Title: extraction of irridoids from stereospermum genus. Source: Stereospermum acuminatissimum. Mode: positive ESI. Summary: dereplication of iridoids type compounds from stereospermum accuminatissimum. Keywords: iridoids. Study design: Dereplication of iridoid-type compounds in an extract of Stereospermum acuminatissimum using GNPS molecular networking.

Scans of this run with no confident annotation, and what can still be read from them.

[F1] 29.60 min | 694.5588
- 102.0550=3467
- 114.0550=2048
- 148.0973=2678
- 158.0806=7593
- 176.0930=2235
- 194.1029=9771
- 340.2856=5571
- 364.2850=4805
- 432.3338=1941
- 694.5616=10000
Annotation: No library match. Formula: undetermined. Fragments with one fitting formula: 148.0973 C6H14NO3+, 114.0550 C5H8NO2+, 102.0550 C4H8NO2+.

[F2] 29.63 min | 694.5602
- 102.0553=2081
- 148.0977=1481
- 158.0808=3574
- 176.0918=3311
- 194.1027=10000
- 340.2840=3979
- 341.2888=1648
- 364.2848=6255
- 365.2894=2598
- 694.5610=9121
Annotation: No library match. Formula candidates: C41H76NO7+ 0.76. If right, neutral C41H75NO7, [M+H]+. If C41H76NO7+: peaks explained: 364.2848 C22H38NO3+, 340.2840 C20H38NO3+, 194.1027 C7H16NO5+, 176.0918 C7H14NO4+, 158.0808 C7H12NO3+, 148.0977 C6H14NO3+, 102.0553 C4H8NO2+.

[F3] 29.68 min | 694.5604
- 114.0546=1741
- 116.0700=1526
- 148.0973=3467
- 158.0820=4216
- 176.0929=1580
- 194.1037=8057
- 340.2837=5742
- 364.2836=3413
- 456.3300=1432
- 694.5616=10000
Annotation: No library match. Formula: undetermined. Fragments with one fitting formula: 148.0973 C6H14NO3+, 116.0700 C5H10NO2+, 114.0546 C5H8NO2+.

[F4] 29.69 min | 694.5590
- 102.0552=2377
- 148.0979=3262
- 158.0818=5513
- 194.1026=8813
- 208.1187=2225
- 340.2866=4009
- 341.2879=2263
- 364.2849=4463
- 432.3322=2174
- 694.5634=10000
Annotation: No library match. Formula: undetermined. Fragments with one fitting formula: 158.0818 C7H12NO3+, 102.0552 C4H8NO2+.

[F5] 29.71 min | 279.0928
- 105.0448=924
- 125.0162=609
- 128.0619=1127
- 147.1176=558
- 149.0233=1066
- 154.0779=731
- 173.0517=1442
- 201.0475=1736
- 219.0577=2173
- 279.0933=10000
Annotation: Ion formula probably C18H16OP+.

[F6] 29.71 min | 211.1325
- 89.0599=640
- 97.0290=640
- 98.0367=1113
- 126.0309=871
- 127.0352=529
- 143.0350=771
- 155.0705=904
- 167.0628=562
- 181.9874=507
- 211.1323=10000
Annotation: Ion formula probably C12H19O3+.

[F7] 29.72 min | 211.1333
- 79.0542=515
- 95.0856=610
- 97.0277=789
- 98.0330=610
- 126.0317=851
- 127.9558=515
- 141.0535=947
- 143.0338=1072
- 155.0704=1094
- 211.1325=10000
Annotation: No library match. Formula: undetermined. Neutral losses: C4H8 to 155.0704. Fragments with one fitting formula: 155.0704 C8H11O3+, 95.0856 C7H11+, 79.0542 C6H7+.

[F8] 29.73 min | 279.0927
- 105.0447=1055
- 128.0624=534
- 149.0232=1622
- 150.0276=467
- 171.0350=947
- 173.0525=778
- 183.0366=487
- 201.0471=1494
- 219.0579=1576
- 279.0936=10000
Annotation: Ion formula probably C18H16OP+.

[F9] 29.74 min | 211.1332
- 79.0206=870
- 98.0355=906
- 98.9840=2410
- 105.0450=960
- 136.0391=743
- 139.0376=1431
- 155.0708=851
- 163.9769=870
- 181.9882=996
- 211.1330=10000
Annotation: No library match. Formula: undetermined. Neutral losses: C4H8 to 155.0708. Fragments with one fitting formula: 155.0708 C8H11O3+.

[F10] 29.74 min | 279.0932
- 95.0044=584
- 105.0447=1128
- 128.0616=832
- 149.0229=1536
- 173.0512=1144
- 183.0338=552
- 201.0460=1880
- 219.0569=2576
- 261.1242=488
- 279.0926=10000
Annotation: Ion formula probably C18H16OP+.

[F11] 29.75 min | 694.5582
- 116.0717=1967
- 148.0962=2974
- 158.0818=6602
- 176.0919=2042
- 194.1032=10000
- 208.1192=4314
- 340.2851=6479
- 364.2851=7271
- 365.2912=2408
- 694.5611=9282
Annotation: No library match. Formula: undetermined.

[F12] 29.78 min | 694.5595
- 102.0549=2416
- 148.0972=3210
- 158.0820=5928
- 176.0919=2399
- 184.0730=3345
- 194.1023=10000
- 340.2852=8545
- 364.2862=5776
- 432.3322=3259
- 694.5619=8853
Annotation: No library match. Formula: undetermined. Fragments with one fitting formula: 148.0972 C6H14NO3+, 102.0549 C4H8NO2+.

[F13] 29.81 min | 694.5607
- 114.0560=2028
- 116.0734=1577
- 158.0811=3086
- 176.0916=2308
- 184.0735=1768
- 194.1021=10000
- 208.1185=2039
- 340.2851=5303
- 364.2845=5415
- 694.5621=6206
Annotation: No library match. Formula candidates: C41H76NO7+ 0.48. Fragments with one fitting formula: 158.0811 C7H12NO3+.

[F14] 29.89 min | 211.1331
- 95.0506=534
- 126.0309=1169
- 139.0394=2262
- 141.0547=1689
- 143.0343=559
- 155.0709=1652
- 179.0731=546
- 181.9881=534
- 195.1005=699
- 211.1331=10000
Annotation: Composition C12H19O3+; not identified further. This scan alone may not settle the call. Estimated probability 0.93.
Peak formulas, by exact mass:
  m/z 211.1331 C12H19O3+ precursor
  m/z 155.0709 C8H11O3+ loss of C4H8
  m/z 141.0547 C7H9O3+ loss of C5H10
  m/z 139.0394 C7H7O3+ loss of C5H12
  m/z 126.0309 C6H6O3+•
Possible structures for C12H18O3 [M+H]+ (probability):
  4-hydroxy-6-heptylpyran-2-one, CCCCCCCc1cc(O)cc(=O)o1 11%
  3-hexyl-4-hydroxy-6-methylpyran-2-one, CCCCCCc1c(O)cc(C)oc1=O 4%
  2-methyl-4-pentylbenzene-1,3,5-triol, CCCCCc1c(O)cc(O)c(C)c1O 3%
  something else 82%

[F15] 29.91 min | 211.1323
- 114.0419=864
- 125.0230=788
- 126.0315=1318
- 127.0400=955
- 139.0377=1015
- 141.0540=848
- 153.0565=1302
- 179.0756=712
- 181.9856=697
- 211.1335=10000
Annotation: Composition C12H19O3+; not identified further.

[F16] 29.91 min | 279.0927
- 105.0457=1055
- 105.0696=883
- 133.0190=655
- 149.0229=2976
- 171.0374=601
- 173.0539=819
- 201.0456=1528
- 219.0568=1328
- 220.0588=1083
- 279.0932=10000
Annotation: Ion formula probably C18H16OP+.

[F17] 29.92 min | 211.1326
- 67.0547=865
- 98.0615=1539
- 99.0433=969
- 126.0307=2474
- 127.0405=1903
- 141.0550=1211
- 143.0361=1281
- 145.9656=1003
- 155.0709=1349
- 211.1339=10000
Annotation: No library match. Formula: undetermined. Neutral losses: C4H8 to 155.0709. Fragments with one fitting formula: 155.0709 C8H11O3+, 141.0550 C7H9O3+, 67.0547 C5H7+.

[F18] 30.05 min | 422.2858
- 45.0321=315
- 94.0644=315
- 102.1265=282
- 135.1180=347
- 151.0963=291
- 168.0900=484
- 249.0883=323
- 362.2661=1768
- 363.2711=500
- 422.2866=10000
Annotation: Ion formula probably C22H41NNaO5+. This scan alone may not settle the call.

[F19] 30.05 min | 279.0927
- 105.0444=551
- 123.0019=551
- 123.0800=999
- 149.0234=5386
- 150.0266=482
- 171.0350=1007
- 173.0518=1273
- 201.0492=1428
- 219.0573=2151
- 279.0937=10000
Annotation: Ion formula probably C18H16OP+.

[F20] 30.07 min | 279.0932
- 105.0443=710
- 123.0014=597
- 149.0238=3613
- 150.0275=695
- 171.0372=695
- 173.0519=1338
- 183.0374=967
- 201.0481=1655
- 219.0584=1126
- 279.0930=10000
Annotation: Ion formula probably C18H16OP+.

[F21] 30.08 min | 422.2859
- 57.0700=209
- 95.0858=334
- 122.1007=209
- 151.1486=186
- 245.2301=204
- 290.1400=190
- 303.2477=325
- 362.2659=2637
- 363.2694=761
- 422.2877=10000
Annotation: Ion formula probably C22H41NNaO5+. Estimated probability 0.78.
Peak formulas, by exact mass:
  m/z 422.2877 C22H41NNaO5+ precursor
  m/z 362.2659 C20H37NNaO3+ loss of C2H4O2
  m/z 151.1486 C11H19+
  m/z 95.0858 C7H11+
  m/z 57.0700 C4H9+

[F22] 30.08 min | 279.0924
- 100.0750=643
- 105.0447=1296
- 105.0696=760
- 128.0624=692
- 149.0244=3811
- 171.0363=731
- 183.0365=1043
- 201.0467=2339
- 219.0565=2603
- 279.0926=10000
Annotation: Ion formula probably C18H16OP+.

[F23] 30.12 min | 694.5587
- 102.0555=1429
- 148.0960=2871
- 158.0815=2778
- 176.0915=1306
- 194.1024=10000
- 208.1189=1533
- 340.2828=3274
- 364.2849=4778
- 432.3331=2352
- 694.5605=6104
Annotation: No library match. Formula: undetermined. Fragments with one fitting formula: 158.0815 C7H12NO3+, 102.0555 C4H8NO2+.

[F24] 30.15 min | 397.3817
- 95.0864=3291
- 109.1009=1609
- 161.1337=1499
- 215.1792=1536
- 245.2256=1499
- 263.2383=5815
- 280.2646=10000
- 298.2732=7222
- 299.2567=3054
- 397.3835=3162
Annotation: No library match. Formula: undetermined. Fragments with one fitting formula: 109.1009 C8H13+.

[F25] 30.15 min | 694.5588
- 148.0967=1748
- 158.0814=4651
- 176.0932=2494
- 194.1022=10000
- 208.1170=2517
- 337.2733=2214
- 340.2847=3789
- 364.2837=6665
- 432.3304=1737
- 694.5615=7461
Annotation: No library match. Formula: undetermined. Fragments with one fitting formula: 158.0814 C7H12NO3+, 148.0967 C6H14NO3+.

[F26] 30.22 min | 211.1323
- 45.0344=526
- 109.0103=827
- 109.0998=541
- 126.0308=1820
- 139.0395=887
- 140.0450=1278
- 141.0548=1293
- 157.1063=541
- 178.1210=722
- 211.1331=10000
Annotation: Composition C12H19O3+; not identified further.

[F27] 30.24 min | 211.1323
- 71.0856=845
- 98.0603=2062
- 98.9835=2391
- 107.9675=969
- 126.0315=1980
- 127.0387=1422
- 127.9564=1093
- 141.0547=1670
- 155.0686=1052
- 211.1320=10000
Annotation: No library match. Formula: undetermined. Fragments with one fitting formula: 141.0547 C7H9O3+, 127.0387 C6H7O3+, 71.0856 C5H11+.

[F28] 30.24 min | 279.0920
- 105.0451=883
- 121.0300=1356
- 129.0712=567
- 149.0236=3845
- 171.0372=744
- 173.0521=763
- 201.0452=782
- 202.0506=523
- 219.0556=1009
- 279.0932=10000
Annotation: Ion formula probably C18H16OP+.

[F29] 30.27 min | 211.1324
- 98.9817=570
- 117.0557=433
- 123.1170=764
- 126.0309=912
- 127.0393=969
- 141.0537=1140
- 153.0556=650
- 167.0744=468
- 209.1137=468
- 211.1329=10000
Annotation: Ion formula probably C12H19O3+.

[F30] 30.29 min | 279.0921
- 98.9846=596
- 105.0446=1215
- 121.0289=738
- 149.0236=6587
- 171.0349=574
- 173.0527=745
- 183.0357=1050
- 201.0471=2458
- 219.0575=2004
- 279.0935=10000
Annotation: Composition C18H16OP+; not identified further.

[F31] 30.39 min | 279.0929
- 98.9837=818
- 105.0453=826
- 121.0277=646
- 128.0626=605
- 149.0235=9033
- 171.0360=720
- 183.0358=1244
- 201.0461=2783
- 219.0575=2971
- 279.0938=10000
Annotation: Ion formula probably C18H16OP+.

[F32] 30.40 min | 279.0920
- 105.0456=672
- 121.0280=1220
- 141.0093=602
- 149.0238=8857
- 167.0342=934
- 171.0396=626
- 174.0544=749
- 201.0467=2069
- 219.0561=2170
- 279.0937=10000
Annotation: Ion formula probably C18H16OP+. Some main peaks are unassigned, so the spectrum may be mixed.

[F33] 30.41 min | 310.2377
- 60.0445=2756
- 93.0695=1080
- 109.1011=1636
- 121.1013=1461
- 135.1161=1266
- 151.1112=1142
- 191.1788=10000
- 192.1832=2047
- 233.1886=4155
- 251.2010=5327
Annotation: Composition C18H32NO3+; not identified further. This scan alone may not settle the call. Estimated probability 0.91.
Peak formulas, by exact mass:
  m/z 251.2010 C16H27O2+ loss of C2H5NO
  m/z 191.1788 C14H23+
  m/z 151.1112 C10H15O+
  m/z 135.1161 C10H15+
  m/z 121.1013 C9H13+
  m/z 109.1011 C8H13+
  m/z 93.0695 C7H9+
  m/z 60.0445 C2H6NO+

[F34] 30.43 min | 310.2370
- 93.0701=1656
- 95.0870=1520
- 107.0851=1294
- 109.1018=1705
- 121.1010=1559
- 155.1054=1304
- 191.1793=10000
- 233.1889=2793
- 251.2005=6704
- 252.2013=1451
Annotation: Composition C18H32NO3+; not identified further. This scan alone may not settle the call. Estimated probability 0.95.
Peak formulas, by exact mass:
  m/z 251.2005 C16H27O2+ loss of C2H5NO
  m/z 191.1793 C14H23+
  m/z 121.1010 C9H13+
  m/z 109.1018 C8H13+
  m/z 107.0851 C8H11+
  m/z 93.0701 C7H9+
